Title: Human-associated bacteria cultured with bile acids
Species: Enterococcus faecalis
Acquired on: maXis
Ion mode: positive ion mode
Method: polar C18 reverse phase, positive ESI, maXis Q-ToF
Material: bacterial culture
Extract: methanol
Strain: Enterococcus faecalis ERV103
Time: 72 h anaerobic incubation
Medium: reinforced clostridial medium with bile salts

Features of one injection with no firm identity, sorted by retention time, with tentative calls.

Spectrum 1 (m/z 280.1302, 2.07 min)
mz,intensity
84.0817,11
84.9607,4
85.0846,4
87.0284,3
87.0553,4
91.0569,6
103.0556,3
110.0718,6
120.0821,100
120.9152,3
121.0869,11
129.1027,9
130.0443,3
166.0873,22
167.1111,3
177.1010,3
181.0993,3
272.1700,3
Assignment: Ion formula C13H18N3O4+; adduct and structure open. A better scan would help confirm this.

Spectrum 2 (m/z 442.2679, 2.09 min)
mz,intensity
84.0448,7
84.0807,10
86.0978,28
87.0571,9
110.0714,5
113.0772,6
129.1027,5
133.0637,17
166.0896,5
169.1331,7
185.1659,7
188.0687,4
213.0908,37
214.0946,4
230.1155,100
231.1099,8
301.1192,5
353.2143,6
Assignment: C20H36N5O6+; most likely C20H35N5O6 as [M+H]+. No structure assigned. A better scan would help confirm this. Estimated probability 0.92.
Peaks:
m/z 84.0448 C4H6NO+
m/z 84.0807 C5H10N+
m/z 110.0714 C5H8N3+
m/z 129.1027 C6H13N2O+
m/z 133.0637 C7H7N3+•
m/z 169.1331 C9H17N2O+
m/z 185.1659 C10H21N2O+
m/z 213.0908 C14H13O2+
Candidates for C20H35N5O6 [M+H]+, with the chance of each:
CC(C)CC(N)C(=O)NC(C(=O)N1CCCC1C(=O)NC(CC(N)=O)C(=O)O)C(C)C (in silico) 0.08
CCC(C)C(N)C(=O)NC(C(=O)N1CCCC1C(=O)NC(CC(N)=O)C(=O)O)C(C)C (in silico) 0.05
something else 0.87

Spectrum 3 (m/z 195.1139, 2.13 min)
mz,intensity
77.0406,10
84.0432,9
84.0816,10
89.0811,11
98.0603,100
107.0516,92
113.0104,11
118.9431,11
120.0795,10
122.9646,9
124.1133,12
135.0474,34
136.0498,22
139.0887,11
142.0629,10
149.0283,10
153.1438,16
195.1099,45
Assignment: Best ion formula, uncertain: C10H15N2O2+. A better scan would help confirm this. Some main peaks are unassigned, so the spectrum may be mixed.

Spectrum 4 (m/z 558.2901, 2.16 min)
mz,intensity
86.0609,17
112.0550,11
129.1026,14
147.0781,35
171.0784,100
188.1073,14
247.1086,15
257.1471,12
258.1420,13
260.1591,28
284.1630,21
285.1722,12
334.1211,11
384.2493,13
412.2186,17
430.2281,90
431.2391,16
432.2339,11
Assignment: C23H40N7O9+; most likely C23H39N7O9 as [M+H]+. No structure assigned. A better scan would help confirm this. Estimated probability 0.81.
Peaks:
m/z 86.0609 C4H8NO+
m/z 129.1026 C6H13N2O+
m/z 147.0781 C8H9N3+•
m/z 171.0784 C10H9N3+•
m/z 188.1073 C12H14NO+
m/z 247.1086 C13H15N2O3+
m/z 257.1471 C10H19N5O3+•
m/z 258.1420 C6H20N5O6+
m/z 412.2186 C18H30N5O6+ (loss of C5H10N2O3)

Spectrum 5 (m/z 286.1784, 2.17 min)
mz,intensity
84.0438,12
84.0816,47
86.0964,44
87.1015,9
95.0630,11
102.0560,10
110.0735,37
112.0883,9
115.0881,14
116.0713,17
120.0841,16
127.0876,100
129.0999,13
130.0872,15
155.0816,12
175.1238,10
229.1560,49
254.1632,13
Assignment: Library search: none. No formula scored well. By mass alone: 116.0713 C5H10NO2+, 86.0964 C5H12N+, 84.0816 C5H10N+, 84.0438 C4H6NO+. Often a marker: 86.0964 (leucine or isoleucine immonium), 84.0816 (lysine or pipecolate immonium); isomers are possible.

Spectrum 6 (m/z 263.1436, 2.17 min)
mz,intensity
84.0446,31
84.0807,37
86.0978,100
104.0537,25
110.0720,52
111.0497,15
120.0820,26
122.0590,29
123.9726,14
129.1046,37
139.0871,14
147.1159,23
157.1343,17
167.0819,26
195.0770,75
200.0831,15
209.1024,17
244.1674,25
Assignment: Ion formula C11H23N2O3S+; adduct and structure open. A better scan would help confirm this.

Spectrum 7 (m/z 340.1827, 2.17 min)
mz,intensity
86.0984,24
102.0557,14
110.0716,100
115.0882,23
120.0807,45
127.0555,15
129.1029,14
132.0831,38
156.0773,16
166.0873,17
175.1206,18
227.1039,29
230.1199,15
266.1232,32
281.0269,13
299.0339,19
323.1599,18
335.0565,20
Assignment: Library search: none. No formula scored well. By mass alone: 129.1029 C6H13N2O+, 120.0807 C8H10N+, 102.0557 C4H8NO2+. Often a marker: 120.0807 (phenylalanine immonium); isomers are possible.

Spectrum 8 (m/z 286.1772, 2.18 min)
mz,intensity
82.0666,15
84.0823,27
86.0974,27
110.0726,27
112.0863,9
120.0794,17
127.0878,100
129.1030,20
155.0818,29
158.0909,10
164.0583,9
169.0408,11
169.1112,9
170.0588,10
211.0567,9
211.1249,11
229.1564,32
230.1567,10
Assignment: Best ion formula, uncertain: C13H24N3O4+. A better scan would help confirm this.

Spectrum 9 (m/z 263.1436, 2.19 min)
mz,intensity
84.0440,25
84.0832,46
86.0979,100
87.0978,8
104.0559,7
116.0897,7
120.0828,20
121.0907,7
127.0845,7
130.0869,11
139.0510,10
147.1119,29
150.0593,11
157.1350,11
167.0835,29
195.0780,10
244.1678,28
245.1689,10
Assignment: Ion formula C11H23N2O3S+; adduct and structure open. A better scan would help confirm this.

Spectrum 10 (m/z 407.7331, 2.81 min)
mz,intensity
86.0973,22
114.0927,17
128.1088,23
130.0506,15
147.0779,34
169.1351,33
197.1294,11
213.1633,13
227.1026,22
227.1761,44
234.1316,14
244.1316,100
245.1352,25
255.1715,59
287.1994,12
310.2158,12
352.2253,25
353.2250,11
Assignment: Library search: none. No formula scored well. By mass alone: 130.0506 C5H8NO3+, 86.0973 C5H12N+. Often a marker: 86.0973 (leucine or isoleucine immonium); isomers are possible.

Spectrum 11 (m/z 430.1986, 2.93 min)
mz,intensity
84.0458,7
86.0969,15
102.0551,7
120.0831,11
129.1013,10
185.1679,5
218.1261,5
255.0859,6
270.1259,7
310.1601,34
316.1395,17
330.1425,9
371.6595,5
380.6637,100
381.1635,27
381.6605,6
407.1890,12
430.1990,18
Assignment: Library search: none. No formula scored well. By mass alone: 102.0551 C4H8NO2+, 86.0969 C5H12N+. Often a marker: 86.0969 (leucine or isoleucine immonium); isomers are possible.

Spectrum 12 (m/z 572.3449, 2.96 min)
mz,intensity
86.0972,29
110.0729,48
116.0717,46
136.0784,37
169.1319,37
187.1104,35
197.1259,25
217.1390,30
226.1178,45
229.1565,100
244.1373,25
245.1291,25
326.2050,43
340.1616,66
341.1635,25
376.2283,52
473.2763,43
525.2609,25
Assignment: Best ion formula, uncertain: C30H46N5O6+. A better scan would help confirm this. Estimated probability 0.77.
Peaks:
m/z 86.0972 C5H12N+
m/z 187.1104 C11H13N3+•
m/z 197.1259 C8H15N5O+•
m/z 226.1178 C10H16N3O3+
m/z 229.1565 C14H19N3+•
m/z 245.1291 C14H17N2O2+
m/z 326.2050 C11H28N5O6+
m/z 340.1616 C14H22N5O5+
m/z 376.2283 C25H30NO2+ (loss of C5H16N4O4)
m/z 473.2763 C25H37N4O5+ (loss of C5H9NO)

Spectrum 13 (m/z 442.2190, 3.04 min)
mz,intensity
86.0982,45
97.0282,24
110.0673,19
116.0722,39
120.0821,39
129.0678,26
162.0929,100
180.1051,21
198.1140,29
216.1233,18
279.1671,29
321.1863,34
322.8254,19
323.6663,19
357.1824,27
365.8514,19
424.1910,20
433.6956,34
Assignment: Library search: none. No formula scored well.

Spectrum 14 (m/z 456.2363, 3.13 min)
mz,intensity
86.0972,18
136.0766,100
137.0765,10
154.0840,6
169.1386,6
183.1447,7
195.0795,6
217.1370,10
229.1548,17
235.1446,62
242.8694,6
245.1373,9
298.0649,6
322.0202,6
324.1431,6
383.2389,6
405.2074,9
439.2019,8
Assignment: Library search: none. No formula scored well. By mass alone: 136.0766 C8H10NO+, 86.0972 C5H12N+. Often a marker: 136.0766 (tyrosine immonium), 86.0972 (leucine or isoleucine immonium); isomers are possible.

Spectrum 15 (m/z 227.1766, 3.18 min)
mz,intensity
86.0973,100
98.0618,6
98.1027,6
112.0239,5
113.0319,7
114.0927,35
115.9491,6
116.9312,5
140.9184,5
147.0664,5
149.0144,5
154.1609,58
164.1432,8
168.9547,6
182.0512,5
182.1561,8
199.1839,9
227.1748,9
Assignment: C12H23N2O2+; most likely C12H22N2O2 as [M+H]+. No structure assigned. Class: Carboxylic acids and derivatives. A better scan would help confirm this. Estimated probability 0.88.
Peaks:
m/z 86.0973 C5H12N+ (loss of C7H11NO2)
m/z 164.1432 C11H18N+ (loss of CH5NO2)
m/z 227.1748 C12H23N2O2+ precursor
Candidates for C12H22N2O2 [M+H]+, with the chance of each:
Cyclo(L-leucyl-leucyl), CC(C)CC1NC(=O)C(CC(C)C)NC1=O 0.41
Cyclo-(Leu-Ile), CCC(C)C1N=C(O)C(CC(C)C)N=C1O 0.03
something else 0.56

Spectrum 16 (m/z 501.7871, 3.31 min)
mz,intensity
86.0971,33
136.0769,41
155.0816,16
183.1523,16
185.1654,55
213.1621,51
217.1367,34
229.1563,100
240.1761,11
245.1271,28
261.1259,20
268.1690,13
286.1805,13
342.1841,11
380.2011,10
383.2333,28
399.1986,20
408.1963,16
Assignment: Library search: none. No formula scored well. By mass alone: 155.0816 C7H11N2O2+, 86.0971 C5H12N+. Often a marker: 86.0971 (leucine or isoleucine immonium); isomers are possible.

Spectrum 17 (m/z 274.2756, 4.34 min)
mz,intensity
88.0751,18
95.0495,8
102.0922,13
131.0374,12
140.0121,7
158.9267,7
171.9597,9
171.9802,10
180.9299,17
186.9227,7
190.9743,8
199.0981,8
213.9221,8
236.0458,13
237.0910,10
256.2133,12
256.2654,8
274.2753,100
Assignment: Best ion formula, uncertain: C16H36NO2+.

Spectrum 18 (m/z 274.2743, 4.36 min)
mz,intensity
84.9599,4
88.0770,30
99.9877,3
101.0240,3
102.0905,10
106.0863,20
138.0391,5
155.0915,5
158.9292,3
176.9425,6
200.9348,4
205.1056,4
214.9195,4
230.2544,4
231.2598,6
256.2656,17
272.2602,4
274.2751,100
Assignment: Ion formula C16H36NO2+; adduct and structure open.

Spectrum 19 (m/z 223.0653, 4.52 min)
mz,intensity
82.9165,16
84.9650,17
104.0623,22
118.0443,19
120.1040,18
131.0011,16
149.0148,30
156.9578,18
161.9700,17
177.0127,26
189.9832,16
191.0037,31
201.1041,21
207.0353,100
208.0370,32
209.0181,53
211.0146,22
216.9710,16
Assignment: Best ion formula, uncertain: C9H19S3+. A better scan would help confirm this. Some main peaks are unassigned, so the spectrum may be mixed.

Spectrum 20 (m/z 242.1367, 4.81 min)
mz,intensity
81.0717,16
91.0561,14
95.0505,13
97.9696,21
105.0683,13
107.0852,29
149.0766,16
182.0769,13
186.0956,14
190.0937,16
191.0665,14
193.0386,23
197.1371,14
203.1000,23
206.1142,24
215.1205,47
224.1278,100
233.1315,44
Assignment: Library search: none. No formula scored well. By mass alone: 107.0852 C8H11+.

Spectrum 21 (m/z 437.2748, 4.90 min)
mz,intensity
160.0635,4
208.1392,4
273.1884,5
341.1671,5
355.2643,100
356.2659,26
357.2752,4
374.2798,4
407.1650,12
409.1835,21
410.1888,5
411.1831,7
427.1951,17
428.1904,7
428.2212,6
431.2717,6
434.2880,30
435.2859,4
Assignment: Best ion formula, uncertain: C25H41O4S+. A better scan would help confirm this. Some main peaks are unassigned, so the spectrum may be mixed.

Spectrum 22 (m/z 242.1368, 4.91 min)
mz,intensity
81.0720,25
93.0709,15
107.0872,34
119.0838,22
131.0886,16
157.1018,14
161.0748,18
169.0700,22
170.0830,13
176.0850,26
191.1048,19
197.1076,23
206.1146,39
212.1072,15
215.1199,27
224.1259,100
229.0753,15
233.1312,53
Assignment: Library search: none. No formula scored well. Precursor loses H2O to 224.1259, 2 H2O to 206.1146.

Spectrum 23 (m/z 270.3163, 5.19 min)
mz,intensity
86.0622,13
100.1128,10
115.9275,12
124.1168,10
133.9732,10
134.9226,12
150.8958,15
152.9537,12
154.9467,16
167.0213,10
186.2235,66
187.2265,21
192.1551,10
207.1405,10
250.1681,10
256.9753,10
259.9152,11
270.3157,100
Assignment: Best ion formula, uncertain: C18H40N+. Some main peaks are unassigned, so the spectrum may be mixed.

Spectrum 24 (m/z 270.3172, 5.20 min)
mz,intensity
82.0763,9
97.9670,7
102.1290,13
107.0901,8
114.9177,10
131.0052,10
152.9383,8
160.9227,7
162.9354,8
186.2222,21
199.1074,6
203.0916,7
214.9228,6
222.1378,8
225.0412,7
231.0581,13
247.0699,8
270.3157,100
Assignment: Best ion formula, uncertain: C18H40N+. A better scan would help confirm this.

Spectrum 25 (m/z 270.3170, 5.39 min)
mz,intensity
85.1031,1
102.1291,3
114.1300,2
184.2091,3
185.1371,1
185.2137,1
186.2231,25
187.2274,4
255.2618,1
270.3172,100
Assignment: Ion formula C18H40N+; adduct and structure open. A better scan would help confirm this.
